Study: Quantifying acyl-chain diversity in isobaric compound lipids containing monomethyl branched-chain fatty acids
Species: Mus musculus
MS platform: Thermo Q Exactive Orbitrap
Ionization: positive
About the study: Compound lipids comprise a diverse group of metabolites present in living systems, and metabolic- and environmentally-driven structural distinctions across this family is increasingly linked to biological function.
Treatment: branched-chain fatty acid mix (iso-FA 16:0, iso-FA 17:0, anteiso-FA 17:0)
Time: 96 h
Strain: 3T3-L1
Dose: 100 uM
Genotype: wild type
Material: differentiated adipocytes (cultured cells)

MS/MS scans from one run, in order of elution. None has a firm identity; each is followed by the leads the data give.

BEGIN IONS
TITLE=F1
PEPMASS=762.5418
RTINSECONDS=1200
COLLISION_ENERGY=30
385.2721 4
186.0774 10
185.0766 25
184.0729 100 C5H15NO4P+
124.9996 3
95.0852 1
93.0698 1
87.0997 2
86.0963 8 C5H12N+
60.0808 2
END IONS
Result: Tentative composition C44H77NO7P+. Estimated probability 0.78. The spectrum may be mixed.

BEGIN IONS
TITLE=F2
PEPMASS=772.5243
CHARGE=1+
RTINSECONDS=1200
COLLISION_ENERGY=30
729.4832 3
631.5027 4
184.0728 100
164.0078 8 C2H8NNaO4P+
162.9556 3
124.9996 3
120.9659 9
92.0071 3
86.0963 9 C5H12N+
81.0696 2
END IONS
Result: Tentative composition C43H76NNaO7P+. Likely class: Glycerophospholipids. A better scan would help confirm this. Estimated probability 0.75.

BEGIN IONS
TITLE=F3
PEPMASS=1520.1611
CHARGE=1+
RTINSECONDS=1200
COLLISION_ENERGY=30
760.5822 3
336.4041 2
324.0161 1
302.3732 1
184.0728 100 C5H15NO4P+
146.9819 2
127.2608 1
124.9997 4
121.2347 1
117.2141 1
END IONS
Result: Likely the lipid PC 34:1 (C42H82NO8P, [2M+H]+). This ion alone may not settle the call. Estimated probability 0.87.

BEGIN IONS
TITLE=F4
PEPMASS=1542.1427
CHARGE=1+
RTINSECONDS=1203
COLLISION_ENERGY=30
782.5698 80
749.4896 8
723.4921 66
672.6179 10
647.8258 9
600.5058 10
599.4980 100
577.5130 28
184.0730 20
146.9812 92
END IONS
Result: Composition C84H164N2NaO16P2+; not identified further. This ion alone may not settle the call. Some main peaks are unassigned, so the spectrum may be mixed.

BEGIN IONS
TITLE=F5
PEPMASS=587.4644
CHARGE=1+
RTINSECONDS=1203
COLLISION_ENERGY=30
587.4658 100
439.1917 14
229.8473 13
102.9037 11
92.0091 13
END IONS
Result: Composition C35H64NaO5+; not identified further. This ion alone may not settle the call.

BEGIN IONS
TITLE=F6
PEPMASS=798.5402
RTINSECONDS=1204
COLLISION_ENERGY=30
184.0734 100
162.9554 8 C2H5KO4P+
124.9992 2
120.9661 1
86.0961 11 C5H12N+
60.0807 2
END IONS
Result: Likely the lipid PC 34:1 (C42H82NO8P, [M+K]+). This ion alone may not settle the call. Estimated probability 0.82. The spectrum may be mixed.

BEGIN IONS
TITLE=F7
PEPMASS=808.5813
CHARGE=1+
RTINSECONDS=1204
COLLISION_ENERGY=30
749.4990 10
625.5167 46
603.5342 16 C39H71O4+
467.2479 5
184.0735 11
146.9818 100 C2H5NaO4P+
95.0857 8 C7H11+
86.0963 33 C5H12N+
83.0856 6 C6H11+
69.0698 6 C5H9+
END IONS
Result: C44H84NNaO8P+; most likely C44H84NO8P as [M+Na]+. No structure assigned. Estimated probability 0.72.

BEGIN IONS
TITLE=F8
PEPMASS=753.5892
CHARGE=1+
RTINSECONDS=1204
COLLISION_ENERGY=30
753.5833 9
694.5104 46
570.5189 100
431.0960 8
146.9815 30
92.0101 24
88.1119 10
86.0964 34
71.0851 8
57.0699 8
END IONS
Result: Composition C41H83N2NaO6P+; not identified further.

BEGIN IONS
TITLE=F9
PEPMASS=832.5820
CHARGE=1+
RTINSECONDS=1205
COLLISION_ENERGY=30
790.0585 11
649.5138 78
508.1360 11
212.1753 9
211.2633 11
168.1787 10
146.9814 100 C2H5NaO4P+
92.0115 34
92.0047 15
86.0961 42 C5H12N+
END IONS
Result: Likely the lipid PC 38:4 (C46H84NO8P, [M+Na]+). This ion alone may not settle the call. Estimated probability 0.88.

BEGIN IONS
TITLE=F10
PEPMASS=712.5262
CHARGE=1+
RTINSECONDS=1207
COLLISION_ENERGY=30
363.2875 62 C23H39O3+
349.2729 100 C22H37O3+
266.2847 50
121.1012 96 C9H13+
109.1010 45 C8H13+
107.0853 67 C8H11+
95.0855 82 C7H11+
93.0699 75 C7H9+
92.0086 99
81.0698 84 C6H9+
END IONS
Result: Composition C40H75NO7P+; not identified further. A better scan would help confirm this. Estimated probability 0.93.

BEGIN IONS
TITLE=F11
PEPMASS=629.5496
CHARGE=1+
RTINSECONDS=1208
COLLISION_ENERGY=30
341.3027 100
109.1011 26 C8H13+
107.0858 29 C8H11+
95.0857 54 C7H11+
93.0699 36 C7H9+
81.0700 56 C6H9+
79.0543 25 C6H7+
71.0855 35 C5H11+
67.0542 42 C5H7+
57.0701 48 C4H9+
END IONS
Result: Tentative composition C41H73O4+. Estimated probability 0.74.

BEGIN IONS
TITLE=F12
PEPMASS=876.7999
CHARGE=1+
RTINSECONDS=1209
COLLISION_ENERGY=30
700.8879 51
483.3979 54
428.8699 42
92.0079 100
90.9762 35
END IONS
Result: Tentative composition C55H106NO6+. Some main peaks are unassigned, so the spectrum may be mixed.

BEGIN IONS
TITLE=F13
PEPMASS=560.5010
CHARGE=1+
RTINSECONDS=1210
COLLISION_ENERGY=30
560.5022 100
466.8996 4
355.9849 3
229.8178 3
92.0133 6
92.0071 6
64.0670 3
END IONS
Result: Composition C34H67NNaO3+; not identified further. This ion alone may not settle the call.

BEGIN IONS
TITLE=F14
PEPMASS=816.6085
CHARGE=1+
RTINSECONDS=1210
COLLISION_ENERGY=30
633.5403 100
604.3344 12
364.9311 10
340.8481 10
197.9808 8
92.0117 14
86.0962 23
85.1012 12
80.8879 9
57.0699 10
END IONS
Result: Low-mass fragments fit 86.0962 C5H12N+, 85.1012 C6H13+, 57.0699 C4H9+. Possible markers: 86.0962 (leucine or isoleucine immonium). Formula: undetermined. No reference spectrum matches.

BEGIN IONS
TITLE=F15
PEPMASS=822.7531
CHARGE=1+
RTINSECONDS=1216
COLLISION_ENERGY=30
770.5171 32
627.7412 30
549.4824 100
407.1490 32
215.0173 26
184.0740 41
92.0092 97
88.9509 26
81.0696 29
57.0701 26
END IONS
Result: Low-mass fragments fit 81.0696 C6H9+, 57.0701 C4H9+. Formula: undetermined. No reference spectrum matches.

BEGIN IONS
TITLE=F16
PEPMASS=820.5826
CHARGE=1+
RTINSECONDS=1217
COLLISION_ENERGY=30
791.9930 6
668.8081 6
637.5143 34
561.9934 7
184.0728 100
146.9808 28 C2H5NaO4P+
109.1010 7 C8H13+
102.1275 12 C6H16N+
92.0118 8
86.0962 17 C5H12N+
END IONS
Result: Tentative composition C45H84NNaO8P+. This ion alone may not settle the call. Estimated probability 0.87.

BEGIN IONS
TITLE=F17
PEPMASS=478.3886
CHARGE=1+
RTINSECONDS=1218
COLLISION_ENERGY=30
149.0231 1
88.1119 100 C5H14N+
71.0853 4
END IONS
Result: Tentative composition C29H52NO4+. Estimated probability 0.74.

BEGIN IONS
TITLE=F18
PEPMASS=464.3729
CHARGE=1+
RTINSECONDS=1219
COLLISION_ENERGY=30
149.0227 4
74.0964 100 C4H12N+
57.0700 4 C4H9+
END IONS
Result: Tentative composition C28H50NO4+. Estimated probability 0.78.

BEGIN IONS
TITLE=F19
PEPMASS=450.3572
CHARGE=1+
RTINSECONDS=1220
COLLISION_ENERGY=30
272.0448 1
151.1416 1
149.0230 7 C8H5O3+
103.1235 1
92.0088 4
88.1118 1
71.0853 1
60.0808 100 C3H10N+
59.0605 1
END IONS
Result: Composition C27H48NO4+; not identified further. A better scan would help confirm this. Estimated probability 0.95.

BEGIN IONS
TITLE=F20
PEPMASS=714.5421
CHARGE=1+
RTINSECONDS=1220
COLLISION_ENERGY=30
339.2894 25 C21H39O3+
337.2739 36 C21H37O3+
325.2734 100 C20H37O3+
292.3026 20
95.0854 30 C7H11+
92.0121 37
83.0856 27 C6H11+
81.0702 39 C6H9+
67.0545 37 C5H7+
55.0545 20 C4H7+
END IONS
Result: C40H77NO7P+; most likely C40H76NO7P as [M+H]+. No structure assigned. Estimated probability 0.94.

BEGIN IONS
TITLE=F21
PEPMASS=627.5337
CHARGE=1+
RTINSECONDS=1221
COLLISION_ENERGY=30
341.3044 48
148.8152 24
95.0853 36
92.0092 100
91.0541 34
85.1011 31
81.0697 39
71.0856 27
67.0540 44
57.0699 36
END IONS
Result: Low-mass fragments fit 95.0853 C7H11+, 91.0541 C7H7+, 85.1011 C6H13+, 81.0697 C6H9+, 71.0856 C5H11+, 67.0540 C5H7+, 57.0699 C4H9+. Possible markers: 91.0541 (benzyl or tropylium). Formula: undetermined. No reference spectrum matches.

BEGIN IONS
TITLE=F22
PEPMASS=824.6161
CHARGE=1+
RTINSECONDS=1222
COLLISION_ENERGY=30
800.1165 3
747.8928 3
581.2810 3
489.1630 3
294.8786 3
271.2931 3
184.0728 100 C5H15NO4P+
110.1135 3
92.0086 5
86.0962 6 C5H12N+
END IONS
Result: Composition C47H87NO8P+; not identified further. A better scan would help confirm this. Estimated probability 0.97.

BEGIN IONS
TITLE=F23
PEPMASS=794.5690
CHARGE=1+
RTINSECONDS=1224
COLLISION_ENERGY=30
653.5476 100
184.0729 75 C5H15NO4P+
131.0850 19 C10H11+
95.0853 29 C7H11+
93.0696 19 C7H9+
85.1011 19 C6H13+
81.0696 21 C6H9+
71.0853 18 C5H11+
67.0540 24 C5H7+
57.0701 24 C4H9+
END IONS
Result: Composition C45H81NO8P+; not identified further. Likely class: Glycerophospholipids. Estimated probability 0.95.

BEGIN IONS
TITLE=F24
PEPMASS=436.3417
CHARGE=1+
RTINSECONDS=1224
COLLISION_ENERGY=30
202.9418 1
167.0335 15 C8H7O4+
149.0229 100 C8H5O3+
141.8137 1
113.1321 2
92.0124 2
92.0080 1
71.0853 16 C5H11+
57.0700 11 C4H9+
END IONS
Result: C26H46NO4+; most likely C26H42O4 as [M+NH4]+. No structure assigned. Estimated probability 0.93.
Chance of each structure for C26H42O4 [M+NH4]+: Dinonyl phthalate, CCCCCCCCCOC(=O)c1ccccc1C(=O)OCCCCCCCCC, p=11%; Octyl decyl phthalate, CCCCCCCCCCOC(=O)c1ccccc1C(=O)OCCCCCCCC, p=5%; 1-O-heptyl 2-O-undecyl benzene-1,2-dicarboxylate, CCCCCCCCCCCOC(=O)c1ccccc1C(=O)OCCCCCCC, p=4%; bis(2-ethylheptyl) benzene-1,2-dicarboxylate, CCCCCC(CC)COC(=O)c1ccccc1C(=O)OCC(CC)CCCCC, p=3%; not listed, p=77%

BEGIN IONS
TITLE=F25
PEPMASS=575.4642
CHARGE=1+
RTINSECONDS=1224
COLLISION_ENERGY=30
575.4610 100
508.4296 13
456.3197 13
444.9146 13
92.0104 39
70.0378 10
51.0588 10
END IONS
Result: Composition C34H64NaO5+; not identified further. This ion alone may not settle the call.

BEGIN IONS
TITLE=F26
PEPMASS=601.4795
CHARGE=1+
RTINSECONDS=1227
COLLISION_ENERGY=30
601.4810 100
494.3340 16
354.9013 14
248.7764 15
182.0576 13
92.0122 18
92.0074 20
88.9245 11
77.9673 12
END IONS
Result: Composition C36H66NaO5+; not identified further. This ion alone may not settle the call.

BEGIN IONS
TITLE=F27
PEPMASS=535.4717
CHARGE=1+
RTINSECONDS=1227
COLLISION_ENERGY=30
535.4672 42 precursor
121.1011 51 C9H13+
109.1011 43 C8H13+
95.0850 100 C7H11+
92.0111 49
88.1119 54
83.0854 55 C6H11+
81.0696 48 C6H9+
71.0853 43 C5H11+
57.0699 74 C4H9+
END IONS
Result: Tentative composition C34H63O4+.

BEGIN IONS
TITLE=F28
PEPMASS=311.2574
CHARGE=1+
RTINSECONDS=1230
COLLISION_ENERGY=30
311.2590 100 precursor
121.1019 33
107.0848 31 C8H11+
97.1011 34 C7H13+
92.0094 58
83.0856 33 C6H11+
81.0702 30 C6H9+
69.0698 61 C5H9+
67.0542 35 C5H7+
END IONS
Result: A weak lead: MG 16:1, C19H36O4, [M+H-H2O]+. Estimated probability 0.54.

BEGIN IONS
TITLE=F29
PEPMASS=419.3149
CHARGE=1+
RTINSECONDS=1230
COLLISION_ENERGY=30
344.0051 11
340.0346 11
251.9545 14
149.0228 98 C8H5O3+
113.8395 12
92.0087 15
85.1009 58 C6H13+
71.0853 100 C5H11+
57.0701 50 C4H9+
END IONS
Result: C26H43O4+; most likely C26H42O4 as [M+H]+. No structure assigned. Estimated probability 0.96.
Chance of each structure for C26H42O4 [M+H]+: Diisononyl phthalate, CC(C)CCCCCCOC(=O)c1ccccc1C(=O)OCCCCCCC(C)C, p=30%; Bis(3,5,5-trimethylhexyl) phthalate, CC(CCOC(=O)c1ccccc1C(=O)OCCC(C)CC(C)(C)C)CC(C)(C)C, p=5%; bis(2,4-dimethylheptyl) benzene-1,2-dicarboxylate, CCCC(C)CC(C)COC(=O)c1ccccc1C(=O)OCC(C)CC(C)CCC, p=3%; not listed, p=62%

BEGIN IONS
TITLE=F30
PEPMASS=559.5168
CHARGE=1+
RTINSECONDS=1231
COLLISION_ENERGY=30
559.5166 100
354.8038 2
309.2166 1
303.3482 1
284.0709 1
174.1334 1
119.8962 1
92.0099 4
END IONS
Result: Composition C34H68N2NaO2+; not identified further. This ion alone may not settle the call.
